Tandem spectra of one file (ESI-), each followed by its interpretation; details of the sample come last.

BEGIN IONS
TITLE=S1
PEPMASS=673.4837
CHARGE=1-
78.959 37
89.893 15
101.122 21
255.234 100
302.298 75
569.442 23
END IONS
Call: Best ion formula, uncertain: C37H70O8P-. RT = 15.7 min CE 40.
Peak formulas, by exact mass: m/z 302.298 C22H38-•; m/z 255.234 C16H31O2-; m/z 78.959 O3P-

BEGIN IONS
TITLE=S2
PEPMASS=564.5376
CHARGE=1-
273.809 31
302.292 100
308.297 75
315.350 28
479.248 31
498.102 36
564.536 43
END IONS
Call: Best ion formula, uncertain: C36H70NO3-. Much of the strong signal is not assigned to this ion. RT = 15.7 min CE 40.

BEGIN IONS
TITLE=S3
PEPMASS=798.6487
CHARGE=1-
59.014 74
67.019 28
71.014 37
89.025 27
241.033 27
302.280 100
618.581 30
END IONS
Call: Best ion formula, uncertain: C46H88NO9-. A better scan would help confirm this. RT = 15.7 min CE 40.
Peak formulas, by exact mass: m/z 89.025 C3H5O3-; m/z 71.014 C3H3O2-; m/z 67.019 C4H3O-; m/z 59.014 C2H3O2-

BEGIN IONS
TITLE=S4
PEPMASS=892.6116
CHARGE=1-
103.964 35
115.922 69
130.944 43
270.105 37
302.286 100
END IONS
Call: Best ion formula, uncertain: C50H87NO10P-. A better scan would help confirm this. Much of the strong signal is not assigned to this ion. RT = 15.7 min CE 40.

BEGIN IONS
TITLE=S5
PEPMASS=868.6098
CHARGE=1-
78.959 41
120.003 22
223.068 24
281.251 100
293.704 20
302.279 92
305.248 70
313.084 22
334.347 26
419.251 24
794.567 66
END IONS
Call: Composition C48H87NO10P-; not identified further. A better scan would help confirm this. RT = 15.8 min CE 40.

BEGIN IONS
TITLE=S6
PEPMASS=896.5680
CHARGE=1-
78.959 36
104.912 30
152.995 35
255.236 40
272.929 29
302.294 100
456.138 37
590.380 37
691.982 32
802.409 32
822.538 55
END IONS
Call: Best ion formula, uncertain: C48H83NO12P-. Much of the strong signal is not assigned to this ion. RT = 15.8 min CE 40.

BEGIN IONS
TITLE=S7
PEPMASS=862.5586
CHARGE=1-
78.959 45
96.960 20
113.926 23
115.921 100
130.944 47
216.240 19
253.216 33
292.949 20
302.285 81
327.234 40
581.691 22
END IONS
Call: Best ion formula, uncertain: C48H81NO10P-. A better scan would help confirm this. Much of the strong signal is not assigned to this ion. RT = 15.8 min CE 40.

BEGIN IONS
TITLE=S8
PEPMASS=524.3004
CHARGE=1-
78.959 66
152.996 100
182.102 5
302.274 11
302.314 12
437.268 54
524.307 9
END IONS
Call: Likely the lipid LPS 18:0 (C24H48NO9P, [M-H]-). RT = 15.8 min CE 40.
Peak formulas, by exact mass: m/z 437.268 C21H42O7P- (loss of C3H5NO2); m/z 152.996 C3H6O5P-; m/z 78.959 O3P-

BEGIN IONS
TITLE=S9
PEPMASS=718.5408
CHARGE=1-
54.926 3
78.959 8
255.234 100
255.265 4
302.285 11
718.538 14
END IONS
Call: Likely the lipid PE 34:0 (C39H78NO8P, [M-H]-). RT = 15.8 min CE 40.
Peak formulas, by exact mass: m/z 718.538 C39H77NO8P- precursor; m/z 255.234 C16H31O2-; m/z 78.959 O3P-

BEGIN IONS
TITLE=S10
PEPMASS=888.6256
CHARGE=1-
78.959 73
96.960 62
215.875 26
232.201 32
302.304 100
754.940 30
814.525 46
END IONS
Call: Best ion formula, uncertain: C48H90NO11S-. A better scan would help confirm this. RT = 15.8 min CE 40.

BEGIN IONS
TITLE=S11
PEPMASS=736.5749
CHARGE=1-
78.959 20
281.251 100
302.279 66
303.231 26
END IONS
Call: Best ion formula, uncertain: C43H78NO8-. A better scan would help confirm this. RT = 15.8 min CE 40.

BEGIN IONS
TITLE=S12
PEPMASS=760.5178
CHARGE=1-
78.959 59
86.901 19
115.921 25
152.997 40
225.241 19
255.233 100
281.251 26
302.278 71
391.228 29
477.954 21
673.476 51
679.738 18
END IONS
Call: C40H75NO10P-; most likely C40H76NO10P as [M-H]-. No structure assigned. RT = 15.8 min CE 40.

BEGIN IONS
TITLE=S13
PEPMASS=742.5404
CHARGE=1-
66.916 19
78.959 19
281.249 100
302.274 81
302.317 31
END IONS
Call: Best ion formula, uncertain: C41H77NO8P-. A better scan would help confirm this. RT = 15.8 min CE 40.

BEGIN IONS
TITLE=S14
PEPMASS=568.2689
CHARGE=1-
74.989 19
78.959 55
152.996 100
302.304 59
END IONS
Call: Best ion formula, uncertain: C28H43NO9P-. A better scan would help confirm this. RT = 15.8 min CE 40.
Peak formulas, by exact mass: m/z 152.996 C3H6O5P-; m/z 78.959 O3P-

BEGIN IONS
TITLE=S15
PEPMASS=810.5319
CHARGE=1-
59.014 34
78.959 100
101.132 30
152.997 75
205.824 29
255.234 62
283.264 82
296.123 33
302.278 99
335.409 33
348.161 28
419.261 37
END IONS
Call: Likely the lipid PS 38:4 (C44H78NO10P, [M-H]-). The spectrum may be mixed. RT = 15.8 min CE 40.
Peak formulas, by exact mass: m/z 419.261 C28H35O3-; m/z 348.161 C22H22NO3-; m/z 255.234 C16H31O2-; m/z 152.997 C3H6O5P-; m/z 78.959 O3P-; m/z 59.014 C2H3O2-

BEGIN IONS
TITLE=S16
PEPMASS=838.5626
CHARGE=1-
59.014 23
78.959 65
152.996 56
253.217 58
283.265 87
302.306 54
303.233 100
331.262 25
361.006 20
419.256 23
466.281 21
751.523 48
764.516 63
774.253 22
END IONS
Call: Likely the lipid PS 40:4 (C46H82NO10P, [M-H]-). RT = 15.8 min CE 40.
Peak formulas, by exact mass: m/z 466.281 C25H40NO7-; m/z 303.233 C20H31O2-; m/z 302.306 C18H40NO2-; m/z 283.265 C18H35O2-; m/z 253.217 C16H29O2-; m/z 152.996 C3H6O5P-; m/z 78.959 O3P-; m/z 59.014 C2H3O2-

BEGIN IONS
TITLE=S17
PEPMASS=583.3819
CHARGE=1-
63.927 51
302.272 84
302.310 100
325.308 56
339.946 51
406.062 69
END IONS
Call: Best ion formula, uncertain: C28H57NO9P-. The selected precursor is its M+1 isotope peak. RT = 15.8 min CE 40.

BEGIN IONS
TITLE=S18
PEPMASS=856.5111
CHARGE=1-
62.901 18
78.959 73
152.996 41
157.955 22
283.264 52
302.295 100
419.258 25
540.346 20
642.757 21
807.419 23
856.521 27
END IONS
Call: Composition C46H76NNaO10P-; not identified further. Class: Glycerophospholipids. This ion alone may not settle the call. RT = 15.9 min CE 40.
Peak formulas, by exact mass: m/z 856.521 C46H76NNaO10P- precursor; m/z 283.264 C18H35O2-; m/z 78.959 O3P-

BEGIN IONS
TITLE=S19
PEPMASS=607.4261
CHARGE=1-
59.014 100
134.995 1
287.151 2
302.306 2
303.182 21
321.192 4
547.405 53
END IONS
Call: Mass differences fit C2H4O2 to 547.405. Candidate ion formulas, none certain: C32H63O8S- 0.90. If C32H63O8S-: assigned ions: 547.405 C30H59O6S-, 321.192 C15H29O7-, 303.182 C15H27O6-, 59.014 C2H3O2-. RT = 15.9 min CE 40.

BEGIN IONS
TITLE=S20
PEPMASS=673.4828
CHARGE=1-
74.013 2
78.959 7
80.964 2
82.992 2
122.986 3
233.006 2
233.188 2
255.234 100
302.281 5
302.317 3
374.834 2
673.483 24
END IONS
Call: C37H70O8P-; most likely C37H71O8P as [M-H]-. No structure assigned. Class: Glycerophospholipids. RT = 15.9 min CE 40.
Peak formulas, by exact mass: m/z 673.483 C37H70O8P- precursor; m/z 255.234 C16H31O2-; m/z 78.959 O3P-

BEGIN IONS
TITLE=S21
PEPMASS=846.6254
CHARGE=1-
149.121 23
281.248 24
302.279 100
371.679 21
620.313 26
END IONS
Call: Best ion formula, uncertain: C46H89NO10P-. Much of the strong signal is not assigned to this ion. The spectrum may be mixed. RT = 15.9 min CE 40.

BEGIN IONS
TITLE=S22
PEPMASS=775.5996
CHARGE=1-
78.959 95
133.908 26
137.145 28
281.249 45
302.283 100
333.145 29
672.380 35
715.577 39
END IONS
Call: Best ion formula, uncertain: C42H84N2O8P-. The spectrum may be mixed. RT = 15.9 min CE 40.
Peak formulas, by exact mass: m/z 715.577 C40H80N2O6P- (loss of C2H4O2); m/z 333.145 C10H26N2O8P-; m/z 281.249 C18H33O2-; m/z 78.959 O3P-

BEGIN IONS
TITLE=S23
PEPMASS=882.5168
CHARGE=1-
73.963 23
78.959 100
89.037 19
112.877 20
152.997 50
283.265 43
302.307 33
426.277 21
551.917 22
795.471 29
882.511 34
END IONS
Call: Best ion formula, uncertain: C46H77NO13P-. A better scan would help confirm this. RT = 16.0 min CE 40.
Peak formulas, by exact mass: m/z 882.511 C46H77NO13P- precursor; m/z 302.307 C18H40NO2-; m/z 283.265 C18H35O2-; m/z 152.997 C3H6O5P-; m/z 78.959 O3P-

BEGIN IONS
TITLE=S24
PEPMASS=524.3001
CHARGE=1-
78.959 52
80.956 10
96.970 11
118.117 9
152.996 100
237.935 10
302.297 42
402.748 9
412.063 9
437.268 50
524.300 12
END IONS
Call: Likely the lipid LPS 18:0 (C24H48NO9P, [M-H]-). RT = 16.0 min CE 40.
Peak formulas, by exact mass: m/z 524.300 C24H47NO9P- precursor; m/z 437.268 C21H42O7P- (loss of C3H5NO2); m/z 152.996 C3H6O5P-; m/z 96.970 H2O4P-; m/z 78.959 O3P-

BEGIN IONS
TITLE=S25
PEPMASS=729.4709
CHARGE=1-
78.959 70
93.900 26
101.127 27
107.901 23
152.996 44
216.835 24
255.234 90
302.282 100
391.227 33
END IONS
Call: Best ion formula, uncertain: C39H70O10P-. A better scan would help confirm this. RT = 16.0 min CE 40.
Peak formulas, by exact mass: m/z 391.227 C19H36O6P-; m/z 255.234 C16H31O2-; m/z 152.996 C3H6O5P-; m/z 78.959 O3P-

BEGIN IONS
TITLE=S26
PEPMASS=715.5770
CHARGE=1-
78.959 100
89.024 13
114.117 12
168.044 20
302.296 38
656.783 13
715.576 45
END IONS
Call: Likely the lipid SM 35:1;O2 (C40H81N2O6P, [M-H]-). A better scan would help confirm this. RT = 16.0 min CE 40.
Peak formulas, by exact mass: m/z 715.576 C40H80N2O6P- precursor; m/z 168.044 C4H11NO4P-; m/z 89.024 C3H5O3-; m/z 78.959 O3P-

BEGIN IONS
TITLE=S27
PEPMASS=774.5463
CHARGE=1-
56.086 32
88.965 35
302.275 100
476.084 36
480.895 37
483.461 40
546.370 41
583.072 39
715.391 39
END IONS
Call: Best ion formula, uncertain: C45H77NO7P-. A better scan would help confirm this. Much of the strong signal is not assigned to this ion. RT = 16.0 min CE 40.

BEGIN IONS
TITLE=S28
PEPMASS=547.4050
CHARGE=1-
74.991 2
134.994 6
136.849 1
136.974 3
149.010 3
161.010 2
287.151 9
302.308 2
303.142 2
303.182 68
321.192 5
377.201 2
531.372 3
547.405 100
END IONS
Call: Candidate ion formulas, none certain: C30H59O6S- 0.52. If right, neutral C30H60O6S, [M-H]-. If C30H59O6S-: assigned ions: 531.372 C29H55O6S-, 303.182 C15H27O6-, 287.151 C14H23O6-, 149.010 C4H5O6-, 134.994 C3H3O6-. RT = 16.0 min CE 40.

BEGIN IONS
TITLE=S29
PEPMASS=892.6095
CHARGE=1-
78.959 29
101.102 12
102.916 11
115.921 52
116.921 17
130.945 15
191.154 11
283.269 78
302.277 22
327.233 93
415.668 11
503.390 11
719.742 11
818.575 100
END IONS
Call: C50H87NO10P-; most likely C48H84NO8P as [M+CH3COO]-. No structure assigned. Class: Glycerophospholipids. RT = 16.1 min CE 40.
Peak formulas, by exact mass: m/z 818.575 C47H81NO8P- (loss of C3H6O2); m/z 327.233 C22H31O2-; m/z 78.959 O3P-

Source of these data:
Acquired on: Thermo Q Exactive HF hybrid Orbitrap
Preparation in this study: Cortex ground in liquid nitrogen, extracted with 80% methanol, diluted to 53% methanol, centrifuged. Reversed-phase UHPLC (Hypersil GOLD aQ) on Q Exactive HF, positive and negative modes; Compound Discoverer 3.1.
Sample: run type: pooled QC; chromatography: Reversed phase; Thermo Hypersil GOLD aQ (100 x 2.1mm,1.9um); material: Brain cortex
Data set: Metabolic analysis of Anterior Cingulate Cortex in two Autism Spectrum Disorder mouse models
